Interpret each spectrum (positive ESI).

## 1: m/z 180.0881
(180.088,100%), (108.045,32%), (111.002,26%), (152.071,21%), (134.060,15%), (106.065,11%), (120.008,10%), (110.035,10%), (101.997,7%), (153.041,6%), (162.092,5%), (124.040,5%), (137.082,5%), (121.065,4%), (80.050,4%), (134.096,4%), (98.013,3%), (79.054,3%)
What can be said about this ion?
Likely formula C7H9N5O ([M+H]+, ion C7H10N5O+). It comes off at 5.3 min.

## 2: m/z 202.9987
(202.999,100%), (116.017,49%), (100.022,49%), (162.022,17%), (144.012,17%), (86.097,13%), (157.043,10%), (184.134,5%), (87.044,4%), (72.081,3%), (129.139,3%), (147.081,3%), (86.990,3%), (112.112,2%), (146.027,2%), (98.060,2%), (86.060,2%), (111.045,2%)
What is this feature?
No formula scored well. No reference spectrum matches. It comes off at 5.4 min.

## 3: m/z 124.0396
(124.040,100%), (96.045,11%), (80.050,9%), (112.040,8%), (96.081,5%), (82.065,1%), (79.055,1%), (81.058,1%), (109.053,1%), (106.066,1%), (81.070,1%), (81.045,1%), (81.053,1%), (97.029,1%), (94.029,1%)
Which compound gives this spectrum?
Likely formula C6H5NO2 ([M+H]+, ion C6H6NO2+). It comes off at 6.8 min.
Peak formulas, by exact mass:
124.040: precursor
97.029: C5H5O2+
96.045: C5H6NO+
94.029: C5H4NO+
80.050: C5H6N+

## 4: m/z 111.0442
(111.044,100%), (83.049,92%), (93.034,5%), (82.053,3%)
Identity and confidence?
Likely formula C6H6O2 ([M+H]+, ion C6H7O2+). It comes off at 6.6 min.
Candidates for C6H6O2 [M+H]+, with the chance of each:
Hydroquinone, Oc1ccc(O)cc1, p=9%
Resorcinol, Oc1cccc(O)c1, p=6%
Catechol, Oc1ccccc1O, p=6%
5-Methylfurfural, Cc1ccc(C=O)o1, p=4%
none of these, p=75%
Peak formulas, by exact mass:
111.044: precursor
93.034: C6H5O+
83.049: C5H7O+

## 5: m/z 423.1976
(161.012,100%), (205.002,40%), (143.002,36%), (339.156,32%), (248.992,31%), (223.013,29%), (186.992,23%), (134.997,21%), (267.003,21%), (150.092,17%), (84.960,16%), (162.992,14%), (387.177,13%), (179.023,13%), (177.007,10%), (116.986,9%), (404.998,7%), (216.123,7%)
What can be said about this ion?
Likely metal adduct ion. It comes off at 5.3 min.

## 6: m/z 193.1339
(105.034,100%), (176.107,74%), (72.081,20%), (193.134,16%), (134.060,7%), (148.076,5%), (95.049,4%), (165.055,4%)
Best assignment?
[M+H]+ of C11H16N2O; best candidate, uncertain: Aminobutyl benzamide, NCCCCNC(=O)c1ccccc1. Likely class: Benzene and substituted derivatives. It comes off at 5.8 min.
Candidates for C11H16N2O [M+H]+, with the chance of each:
Aminobutyl benzamide, NCCCCNC(=O)c1ccccc1, p=68%
none of these, p=32%
Peak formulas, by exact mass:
193.134: precursor
176.107: C11H14NO+
148.076: C9H10NO+
134.060: C8H8NO+
105.034: C7H5O+
95.049: C6H7O+
72.081: C4H10N+

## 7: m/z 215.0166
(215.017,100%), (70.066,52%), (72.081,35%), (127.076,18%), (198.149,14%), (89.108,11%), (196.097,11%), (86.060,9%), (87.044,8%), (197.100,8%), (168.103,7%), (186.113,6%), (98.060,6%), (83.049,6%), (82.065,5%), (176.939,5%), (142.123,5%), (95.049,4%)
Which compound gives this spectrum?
By mass alone: 87.044 C4H7O2+. No formula scored well. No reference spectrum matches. It comes off at 5.8 min.

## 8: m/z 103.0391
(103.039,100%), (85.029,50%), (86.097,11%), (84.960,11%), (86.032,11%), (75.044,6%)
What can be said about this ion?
Neutral losses: H2O to 85.029, CO to 75.044. By mass alone: 85.029 C4H5O2+, 75.044 C3H7O2+. No formula scored well. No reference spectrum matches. It comes off at 6.9 min.

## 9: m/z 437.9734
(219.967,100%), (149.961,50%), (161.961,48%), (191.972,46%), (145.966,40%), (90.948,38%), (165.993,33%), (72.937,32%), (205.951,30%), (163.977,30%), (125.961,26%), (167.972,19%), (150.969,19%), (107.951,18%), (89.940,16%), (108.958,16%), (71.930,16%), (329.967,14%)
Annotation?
Likely inorganic or metal-containing ion. It comes off at 5.2 min.

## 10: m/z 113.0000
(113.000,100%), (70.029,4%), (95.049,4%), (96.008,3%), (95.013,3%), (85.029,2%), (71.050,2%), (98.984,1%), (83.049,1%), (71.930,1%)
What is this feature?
Ion formula probably CH6O4P+. It comes off at 5.7 min.

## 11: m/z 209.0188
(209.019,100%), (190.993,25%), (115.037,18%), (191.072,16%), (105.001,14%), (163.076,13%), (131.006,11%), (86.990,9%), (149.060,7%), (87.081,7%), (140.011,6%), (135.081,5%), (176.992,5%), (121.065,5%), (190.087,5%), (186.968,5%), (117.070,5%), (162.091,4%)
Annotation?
Neutral losses: CH4O to 176.992. No formula scored well. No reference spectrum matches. It comes off at 5.3 min.

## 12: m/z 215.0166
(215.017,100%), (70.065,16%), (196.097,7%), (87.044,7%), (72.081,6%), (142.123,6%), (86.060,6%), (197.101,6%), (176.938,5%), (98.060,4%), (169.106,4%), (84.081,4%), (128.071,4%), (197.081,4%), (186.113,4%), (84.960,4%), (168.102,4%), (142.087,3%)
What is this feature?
By mass alone: 87.044 C4H7O2+. No formula scored well. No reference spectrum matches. It comes off at 6.3 min.

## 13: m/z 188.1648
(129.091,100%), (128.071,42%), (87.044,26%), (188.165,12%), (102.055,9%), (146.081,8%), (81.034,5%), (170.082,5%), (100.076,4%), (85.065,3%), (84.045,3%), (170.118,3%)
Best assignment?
Likely formula C10H22NO2 ([M]+, ion C10H22NO2+). Likely class: Organonitrogen compounds. It comes off at 6.3 min.
Peak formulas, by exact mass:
188.165: precursor
129.091: C7H13O2+
102.055: C4H8NO2+
87.044: C4H7O2+
81.034: C5H5O+

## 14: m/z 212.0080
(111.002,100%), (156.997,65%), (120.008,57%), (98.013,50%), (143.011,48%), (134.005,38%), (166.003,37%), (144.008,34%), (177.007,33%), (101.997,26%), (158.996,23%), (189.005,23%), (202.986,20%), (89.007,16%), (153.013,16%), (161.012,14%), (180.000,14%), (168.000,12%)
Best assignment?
Neutral losses: CH2O2 to 166.003. No formula scored well. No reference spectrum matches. It comes off at 5.3 min.

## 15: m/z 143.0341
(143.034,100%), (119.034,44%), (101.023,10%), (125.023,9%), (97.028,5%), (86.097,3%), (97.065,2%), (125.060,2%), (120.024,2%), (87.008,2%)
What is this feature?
Composition C6H7O4+; not identified further. It comes off at 5.3 min.

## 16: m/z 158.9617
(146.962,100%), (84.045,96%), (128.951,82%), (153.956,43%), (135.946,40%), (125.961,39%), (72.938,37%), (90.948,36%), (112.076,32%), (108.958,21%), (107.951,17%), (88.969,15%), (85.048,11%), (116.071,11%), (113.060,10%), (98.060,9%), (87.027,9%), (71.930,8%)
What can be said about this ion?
Likely inorganic or metal-containing ion. It comes off at 7.1 min.

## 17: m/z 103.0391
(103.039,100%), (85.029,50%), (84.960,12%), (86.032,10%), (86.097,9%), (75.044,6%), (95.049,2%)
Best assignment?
Neutral losses: H2O to 85.029, CO to 75.044. By mass alone: 85.029 C4H5O2+, 75.044 C3H7O2+. No formula scored well. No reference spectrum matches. It comes off at 6.2 min.

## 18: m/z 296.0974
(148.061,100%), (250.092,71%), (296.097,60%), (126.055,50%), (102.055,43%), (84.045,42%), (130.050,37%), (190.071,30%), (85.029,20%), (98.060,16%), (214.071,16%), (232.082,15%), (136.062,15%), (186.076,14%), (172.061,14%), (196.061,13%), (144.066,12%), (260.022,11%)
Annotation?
Likely formula C10H17NO9 ([M+H]+, ion C10H18NO9+). Likely class: Carboxylic acids and derivatives. It comes off at 5.4 min.
Candidates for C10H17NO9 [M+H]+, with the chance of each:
O=C(O)CCC(NCC(O)C(O)C(O)C(=O)O)C(=O)O (in silico), p=17%
none of these, p=83%
Peak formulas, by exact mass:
296.097: precursor
250.092: C9H16NO7+
232.082: C9H14NO6+
214.071: C9H12NO5+
196.061: C9H10NO4+
190.071: C7H12NO5+
186.076: C8H12NO4+
172.061: C7H10NO4+
148.061: C5H10NO4+
144.066: C6H10NO3+
130.050: C5H8NO3+
126.055: C6H8NO2+
102.055: C4H8NO2+
98.060: C5H8NO+
85.029: C4H5O2+
84.045: C4H6NO+

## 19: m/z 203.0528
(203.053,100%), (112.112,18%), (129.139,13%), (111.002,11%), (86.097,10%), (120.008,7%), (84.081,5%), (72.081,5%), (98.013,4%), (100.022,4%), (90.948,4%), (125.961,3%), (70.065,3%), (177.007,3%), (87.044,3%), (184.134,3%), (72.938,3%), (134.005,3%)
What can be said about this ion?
By mass alone: 87.044 C4H7O2+. No formula scored well. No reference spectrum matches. It comes off at 5.2 min.

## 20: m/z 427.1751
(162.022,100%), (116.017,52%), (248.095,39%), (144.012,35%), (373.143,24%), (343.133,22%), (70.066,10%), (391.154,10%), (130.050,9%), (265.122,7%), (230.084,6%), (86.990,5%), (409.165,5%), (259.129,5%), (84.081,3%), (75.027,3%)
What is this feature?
Neutral losses: 3 H2O to 373.143. By mass alone: 130.050 C5H8NO3+, 70.066 C4H8N+. Ranked ion formulas (unconfirmed): C16H31N2O9S+ (96% of fragment height). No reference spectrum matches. It comes off at 7.2 min.

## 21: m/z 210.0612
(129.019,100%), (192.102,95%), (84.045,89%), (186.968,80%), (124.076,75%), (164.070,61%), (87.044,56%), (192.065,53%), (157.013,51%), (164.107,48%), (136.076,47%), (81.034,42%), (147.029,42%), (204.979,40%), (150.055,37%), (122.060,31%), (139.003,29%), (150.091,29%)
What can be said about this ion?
Composition C6H12NO7+; not identified further. It comes off at 5.2 min.

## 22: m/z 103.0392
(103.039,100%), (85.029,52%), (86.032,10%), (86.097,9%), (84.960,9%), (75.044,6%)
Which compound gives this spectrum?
Neutral losses: H2O to 85.029, CO to 75.044. By mass alone: 85.029 C4H5O2+, 75.044 C3H7O2+. No formula scored well. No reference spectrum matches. It comes off at 5.6 min.

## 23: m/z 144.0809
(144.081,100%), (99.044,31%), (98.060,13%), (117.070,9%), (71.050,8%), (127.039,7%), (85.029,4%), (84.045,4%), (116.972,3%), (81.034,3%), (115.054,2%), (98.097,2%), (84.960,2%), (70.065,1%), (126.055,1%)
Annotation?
Ion formula probably C10H10N+. It comes off at 7.1 min.

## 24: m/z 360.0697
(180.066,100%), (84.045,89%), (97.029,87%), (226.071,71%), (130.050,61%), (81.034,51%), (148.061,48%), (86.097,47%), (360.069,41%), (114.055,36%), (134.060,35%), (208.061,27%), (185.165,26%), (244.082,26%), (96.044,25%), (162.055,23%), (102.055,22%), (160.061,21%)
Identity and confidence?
Likely formula C10H18NO11P ([M+H]+, ion C10H19NO11P+). It comes off at 5.4 min.
Candidates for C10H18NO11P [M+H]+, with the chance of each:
O=C(O)CCC(NCC(=O)C(O)C(O)COP(=O)(O)O)C(=O)O (in silico), p=11%
NC(CCC(=O)O)C(=O)C(=O)C(O)C(O)C(O)COP(=O)(O)O, p=3%
none of these, p=86%
Peak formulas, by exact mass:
360.069: precursor
180.066: C9H10NO3+
162.055: C9H8NO2+
160.061: C6H10NO4+
148.061: C5H10NO4+
134.060: C8H8NO+
130.050: C5H8NO3+
114.055: C5H8NO2+
102.055: C4H8NO2+
97.029: C5H5O2+
96.044: C5H6NO+
86.097: C5H12N+
84.045: C4H6NO+
81.034: C5H5O+

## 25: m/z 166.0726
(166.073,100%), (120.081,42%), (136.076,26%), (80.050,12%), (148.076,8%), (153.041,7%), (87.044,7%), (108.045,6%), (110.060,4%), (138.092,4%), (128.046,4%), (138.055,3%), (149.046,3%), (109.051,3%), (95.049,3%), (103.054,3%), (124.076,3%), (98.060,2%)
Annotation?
Likely formula C6H7N5O ([M+H]+, ion C6H8N5O+). It comes off at 5.5 min.

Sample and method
Sample origin: Solanum lycopersicum
Mass spectrometer: Q Exactive
Study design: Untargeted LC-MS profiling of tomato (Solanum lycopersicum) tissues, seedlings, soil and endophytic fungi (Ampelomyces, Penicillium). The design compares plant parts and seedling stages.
Sample: material: Endocarp; extract: methanol-water (1:1); method: Scherzo column, positive ESI, Q Exactive
Dataset: Tomato Endophyte Positive Mode
Keywords: Tomato, Endophyte
MassIVE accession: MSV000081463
